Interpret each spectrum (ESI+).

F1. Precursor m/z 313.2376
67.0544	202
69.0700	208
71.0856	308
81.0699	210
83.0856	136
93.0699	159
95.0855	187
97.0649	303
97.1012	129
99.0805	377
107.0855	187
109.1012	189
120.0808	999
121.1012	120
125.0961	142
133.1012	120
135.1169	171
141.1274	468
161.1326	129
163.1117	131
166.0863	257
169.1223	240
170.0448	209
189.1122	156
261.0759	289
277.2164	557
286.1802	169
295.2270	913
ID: Losses from the precursor: H2O to 295.2270, 2 H2O to 277.2164. Fragments with one fitting formula: 169.1223 C10H17O2+, 141.1274 C9H17O+, 135.1169 C10H15+, 125.0961 C8H13O+, 121.1012 C9H13+, 120.0808 C8H10N+, 109.1012 C8H13+, 107.0855 C8H11+, 99.0805 C6H11O+, 97.1012 C7H13+, 97.0649 C6H9O+, 95.0855 C7H11+, 93.0699 C7H9+, 83.0856 C6H11+, 81.0699 C6H9+, 71.0856 C5H11+, 69.0700 C5H9+, 67.0544 C5H7+. No formula scored well. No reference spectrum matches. Observed at 300 s.

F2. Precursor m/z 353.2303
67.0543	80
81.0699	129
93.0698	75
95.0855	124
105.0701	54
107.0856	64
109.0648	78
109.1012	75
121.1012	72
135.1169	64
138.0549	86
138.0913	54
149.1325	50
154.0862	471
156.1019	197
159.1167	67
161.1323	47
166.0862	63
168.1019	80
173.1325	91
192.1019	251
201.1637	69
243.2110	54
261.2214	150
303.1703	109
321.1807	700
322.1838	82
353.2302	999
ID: C18H34NaO5+; most likely C18H34O5 as [M+Na]+. No structure assigned. Much of the strong signal is not assigned to this ion. Observed at 300 s.

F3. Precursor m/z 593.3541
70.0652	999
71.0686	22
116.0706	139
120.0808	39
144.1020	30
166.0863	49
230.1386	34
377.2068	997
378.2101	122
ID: Best ion formula, uncertain: C30H49N4O8+. This ion alone may not settle the call. Observed at 302 s.
Annotated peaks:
- 377.2068: C20H29N2O5+
- 166.0863: C9H12NO2+
- 116.0706: C5H10NO2+
- 70.0652: C4H8N+

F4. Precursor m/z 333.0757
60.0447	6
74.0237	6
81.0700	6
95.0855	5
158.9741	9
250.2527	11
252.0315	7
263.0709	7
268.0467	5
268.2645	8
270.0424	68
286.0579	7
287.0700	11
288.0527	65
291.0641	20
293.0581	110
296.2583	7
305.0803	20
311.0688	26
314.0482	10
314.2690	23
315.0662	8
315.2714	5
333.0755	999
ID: Best ion formula, uncertain: C20H13O5+. A better scan would help confirm this. Observed at 297 s.

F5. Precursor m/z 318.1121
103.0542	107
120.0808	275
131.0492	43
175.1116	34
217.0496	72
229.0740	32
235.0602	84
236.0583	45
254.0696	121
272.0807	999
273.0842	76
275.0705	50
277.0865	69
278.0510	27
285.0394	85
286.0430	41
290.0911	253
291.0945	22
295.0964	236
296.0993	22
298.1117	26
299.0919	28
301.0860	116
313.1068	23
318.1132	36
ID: Losses from the precursor: NH3 to 301.0860. Fragments with one fitting formula: 120.0808 C8H10N+, 103.0542 C8H7+. No formula scored well. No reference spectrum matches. Observed at 298 s.

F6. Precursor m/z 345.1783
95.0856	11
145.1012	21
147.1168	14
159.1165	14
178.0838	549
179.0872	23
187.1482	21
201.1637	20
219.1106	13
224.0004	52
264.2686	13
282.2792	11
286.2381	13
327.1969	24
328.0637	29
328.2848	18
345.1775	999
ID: Best ion formula, uncertain: C17H26N2NaO4+. This ion alone may not settle the call. Observed at 297 s.
Annotated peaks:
- 345.1775: C17H26N2NaO4+ precursor
- 178.0838: C8H13NNaO2+ (C9H13NO2 lost)

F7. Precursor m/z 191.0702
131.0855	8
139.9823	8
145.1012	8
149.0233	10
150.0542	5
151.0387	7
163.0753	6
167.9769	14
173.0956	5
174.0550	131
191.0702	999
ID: Ion formula C11H11O3+; adduct and structure open. A better scan would help confirm this. Observed at 300 s.

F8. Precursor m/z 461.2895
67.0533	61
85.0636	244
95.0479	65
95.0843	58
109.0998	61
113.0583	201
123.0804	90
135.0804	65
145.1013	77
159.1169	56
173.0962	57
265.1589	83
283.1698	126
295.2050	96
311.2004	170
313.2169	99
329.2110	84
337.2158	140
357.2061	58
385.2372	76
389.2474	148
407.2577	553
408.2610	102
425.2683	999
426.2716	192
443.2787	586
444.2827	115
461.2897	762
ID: C27H41O6+; most likely C27H40O6 as [M+H]+. No structure assigned. Observed at 299 s.
Annotated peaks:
- 461.2897: C27H41O6+ precursor
- 443.2787: C27H39O5+ (H2O lost)
- 425.2683: C27H37O4+ (2 H2O lost)
- 407.2577: C27H35O3+ (3 H2O lost)
- 389.2474: C27H33O2+ (H8O4 lost)
- 385.2372: C24H33O4+ (C3H8O2 lost)
- 357.2061: C22H29O4+ (C5H12O2 lost)
- 329.2110: C21H29O3+ (C6H12O3 lost)
- 313.2169: C21H29O2+ (C6H12O4 lost)
- 311.2004: C21H27O2+ (C6H14O4 lost)
- 295.2050: C21H27O+ (C6H14O5 lost)
- 283.1698: C19H23O2+ (C8H18O4 lost)
- 173.0962: C12H13O+
- 159.1169: C12H15+
- 145.1013: C11H13+
- 135.0804: C9H11O+
- 123.0804: C8H11O+
- 67.0533: C5H7+

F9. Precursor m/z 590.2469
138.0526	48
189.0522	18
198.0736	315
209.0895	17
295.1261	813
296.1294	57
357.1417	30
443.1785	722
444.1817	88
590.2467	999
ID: Formula candidates: C30H37N3NaO8+ 0.31. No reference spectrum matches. Observed at 297 s.

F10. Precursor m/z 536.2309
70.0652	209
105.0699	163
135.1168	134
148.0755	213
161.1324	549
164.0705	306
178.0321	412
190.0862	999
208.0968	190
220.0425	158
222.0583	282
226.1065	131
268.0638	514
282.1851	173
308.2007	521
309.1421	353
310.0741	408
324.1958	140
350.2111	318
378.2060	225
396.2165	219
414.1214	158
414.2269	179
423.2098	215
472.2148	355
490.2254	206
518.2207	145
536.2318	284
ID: Best ion formula, uncertain: C27H38NO8S+. Observed at 298 s.
Annotated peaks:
- 536.2318: C27H38NO8S+ precursor
- 518.2207: C27H36NO7S+ (H2O lost)
- 490.2254: C26H36NO6S+ (CH2O2 lost)
- 472.2148: C26H34NO5S+ (CH2O2 + H2O lost)
- 414.2269: C24H32NO5+ (C3H6O3S lost)
- 414.1214: C18H24NO8S+ (C9H14 lost)
- 396.2165: C24H30NO4+ (C3H8O4S lost)
- 378.2060: C24H28NO3+ (C3H10O5S lost)
- 350.2111: C23H28NO2+ (C4H10O6S lost)
- 324.1958: C21H26NO2+
- 310.0741: C14H16NO5S+
- 308.2007: C21H26NO+
- 282.1851: C19H24NO+
- 268.0638: C12H14NO4S+
- 226.1065: C11H16NO4+
- 222.0583: C11H12NO2S+
- 220.0425: C11H10NO2S+
- 208.0968: C11H14NO3+
- 190.0862: C11H12NO2+
- 178.0321: C9H8NOS+
- 164.0705: C9H10NO2+
- 161.1324: C12H17+
- 148.0755: C9H10NO+
- 135.1168: C10H15+
- 105.0699: C8H9+
- 70.0652: C4H8N+

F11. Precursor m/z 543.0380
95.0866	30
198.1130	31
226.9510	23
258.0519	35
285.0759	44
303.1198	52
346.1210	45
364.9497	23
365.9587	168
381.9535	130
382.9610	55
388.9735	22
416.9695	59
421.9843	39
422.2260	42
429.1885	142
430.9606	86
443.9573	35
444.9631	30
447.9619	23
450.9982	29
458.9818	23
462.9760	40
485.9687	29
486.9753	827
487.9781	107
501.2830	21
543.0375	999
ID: Likely inorganic or metal-containing ion. Observed at 298 s.

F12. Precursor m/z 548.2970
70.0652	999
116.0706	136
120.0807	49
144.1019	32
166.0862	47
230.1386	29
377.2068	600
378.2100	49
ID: Fragments with one fitting formula: 116.0706 C5H10NO2+, 70.0652 C4H8N+. Formula candidates: C28H42N3O8+ 0.26. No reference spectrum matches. Observed at 302 s.

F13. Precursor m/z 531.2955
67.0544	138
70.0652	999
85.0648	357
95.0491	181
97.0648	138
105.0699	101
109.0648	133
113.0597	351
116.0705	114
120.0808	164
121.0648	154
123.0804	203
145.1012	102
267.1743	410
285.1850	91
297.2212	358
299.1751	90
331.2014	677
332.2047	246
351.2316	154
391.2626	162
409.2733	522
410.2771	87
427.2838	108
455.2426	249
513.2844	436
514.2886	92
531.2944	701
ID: Losses from the precursor: H2O to 513.2844, C6H12O6 to 351.2316. Fragments with one fitting formula: 145.1012 C11H13+, 123.0804 C8H11O+, 121.0648 C8H9O+, 120.0808 C8H10N+, 116.0705 C5H10NO2+, 113.0597 C6H9O2+, 109.0648 C7H9O+, 105.0699 C8H9+, 97.0648 C6H9O+, 95.0491 C6H7O+, 85.0648 C5H9O+, 70.0652 C4H8N+, 67.0544 C5H7+. No formula scored well. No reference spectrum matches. Observed at 301 s.

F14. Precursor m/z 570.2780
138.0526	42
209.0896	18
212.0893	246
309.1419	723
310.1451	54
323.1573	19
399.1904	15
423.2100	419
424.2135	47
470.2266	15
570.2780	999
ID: C28H41N3NaO8+; most likely C28H41N3O8 as [M+Na]+. No structure assigned. Observed at 302 s.
Annotated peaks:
- 570.2780: C28H41N3NaO8+ precursor
- 423.2100: C19H32N2NaO7+ (C9H9NO lost)
- 309.1419: C13H22N2NaO5+
- 212.0893: C8H15NNaO4+
- 138.0526: C5H9NNaO2+

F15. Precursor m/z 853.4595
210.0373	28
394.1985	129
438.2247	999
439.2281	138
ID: Best ion formula, uncertain: C48H66N2NaO10+. This ion alone may not settle the call. Observed at 300 s.
Annotated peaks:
- 438.2247: C24H33NNaO5+
- 394.1985: C22H29NNaO4+

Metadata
Source: Alternaria
MS platform: Q Exactive
Study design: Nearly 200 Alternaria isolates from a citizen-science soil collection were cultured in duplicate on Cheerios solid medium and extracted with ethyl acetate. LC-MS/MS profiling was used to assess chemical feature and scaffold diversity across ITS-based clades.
Time: 3 weeks
Extract: ethyl acetate
Method: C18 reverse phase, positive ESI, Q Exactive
Material: fungal culture extract
Data set: Chemical and Genetic Fungal Diversity
Tags: LCMS, ALTERNARIA
